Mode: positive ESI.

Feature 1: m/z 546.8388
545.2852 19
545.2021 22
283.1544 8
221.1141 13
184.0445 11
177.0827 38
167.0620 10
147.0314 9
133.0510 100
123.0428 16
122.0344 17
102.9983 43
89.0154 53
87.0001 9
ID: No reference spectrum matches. Formula: undetermined. Small ions: 133.0510 C6H5N4+, 122.0344 C5H4N3O+. tR 2.6 min.

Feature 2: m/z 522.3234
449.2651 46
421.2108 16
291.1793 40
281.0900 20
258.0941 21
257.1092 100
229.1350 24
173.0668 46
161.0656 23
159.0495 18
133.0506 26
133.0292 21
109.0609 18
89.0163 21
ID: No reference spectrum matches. Formula: undetermined. Small ions: 133.0506 C6H5N4+. tR 2.7 min.

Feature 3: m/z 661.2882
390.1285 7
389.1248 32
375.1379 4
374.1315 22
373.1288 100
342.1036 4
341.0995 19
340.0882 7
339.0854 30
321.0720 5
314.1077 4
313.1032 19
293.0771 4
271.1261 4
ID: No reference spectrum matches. Ranked ion formulas (unconfirmed): C35H41N4O9+ 0.09. tR 2.8 min.

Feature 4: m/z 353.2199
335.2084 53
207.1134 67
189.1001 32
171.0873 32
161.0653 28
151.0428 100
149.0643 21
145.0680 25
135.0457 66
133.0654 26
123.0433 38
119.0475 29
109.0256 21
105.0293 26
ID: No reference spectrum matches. Formula: undetermined. Losses from the precursor: H2O to 335.2084. Small ions: 171.0873 C6H11N4O2+. tR 2.8 min.

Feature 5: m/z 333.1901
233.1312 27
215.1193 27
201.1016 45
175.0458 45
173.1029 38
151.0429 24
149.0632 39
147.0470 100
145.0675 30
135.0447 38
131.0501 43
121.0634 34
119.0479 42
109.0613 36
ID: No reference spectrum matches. Formula: undetermined. Small ions: 173.1029 C6H13N4O2+. tR 2.8 min.

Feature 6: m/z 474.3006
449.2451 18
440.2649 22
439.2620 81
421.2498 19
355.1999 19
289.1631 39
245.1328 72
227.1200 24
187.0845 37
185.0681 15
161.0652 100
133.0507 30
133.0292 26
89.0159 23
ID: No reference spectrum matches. Formula: undetermined. Losses from the precursor: H2O + NH3 to 439.2620. Small ions: 133.0507 C6H5N4+. tR 2.9 min.

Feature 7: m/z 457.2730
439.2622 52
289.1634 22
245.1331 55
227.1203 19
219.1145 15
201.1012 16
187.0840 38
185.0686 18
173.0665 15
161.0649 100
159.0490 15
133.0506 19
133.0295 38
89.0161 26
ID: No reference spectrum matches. Formula: undetermined. Losses from the precursor: H2O to 439.2622. Small ions: 133.0506 C6H5N4+. tR 2.9 min.

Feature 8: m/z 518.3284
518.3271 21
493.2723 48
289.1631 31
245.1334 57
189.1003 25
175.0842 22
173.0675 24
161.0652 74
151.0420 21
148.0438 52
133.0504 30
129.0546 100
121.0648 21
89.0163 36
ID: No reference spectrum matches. Formula: undetermined. Small ions: 133.0504 C6H5N4+, 129.0546 C6H9O3+, 121.0648 C8H9O+. tR 2.9 min.

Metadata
Sample origin: Pseudo-nitzschia multistriata
MS platform: impact HD
Extract: methanol; C18 solid phase extraction
Material: culture supernatant (exometabolome)
Study: Pseudo-nitzschia multistriata
Tags: Pseudo-nitzschia, Natural Products, Endometabolome, Exometabolome
